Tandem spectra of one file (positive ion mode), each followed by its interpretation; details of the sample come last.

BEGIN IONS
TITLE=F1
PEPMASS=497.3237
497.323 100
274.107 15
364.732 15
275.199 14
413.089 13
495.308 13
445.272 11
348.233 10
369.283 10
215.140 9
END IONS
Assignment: Tentative composition C29H46NaO5+. This ion alone may not settle the call. Eluted at 467 s.

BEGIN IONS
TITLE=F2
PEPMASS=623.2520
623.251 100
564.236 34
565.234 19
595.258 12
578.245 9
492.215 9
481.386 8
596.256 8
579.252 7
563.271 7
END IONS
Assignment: Tentative composition C35H35N4O7+. This scan alone may not settle the call. Eluted at 469 s.

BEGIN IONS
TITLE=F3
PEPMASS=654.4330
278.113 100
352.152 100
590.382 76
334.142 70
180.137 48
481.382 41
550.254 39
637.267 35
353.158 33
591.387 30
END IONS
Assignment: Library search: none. Tentative formulas, best first: C32H65NO10P+ 0.55. If right, neutral C32H64NO10P, [M+H]+. Under C32H65NO10P+: peaks explained: 590.382 C30H57NO8P+, 481.382 C29H54O3P+, 352.152 C14H27NO7P+, 180.137 C11H18NO+. Eluted at 475 s.

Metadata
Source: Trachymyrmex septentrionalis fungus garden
Mass spectrometer: maXis
Sample: method: C18 reversed phase, ESI, maXis Q-TOF; extract: dichloromethane/methanol; material: fungus garden
Dataset: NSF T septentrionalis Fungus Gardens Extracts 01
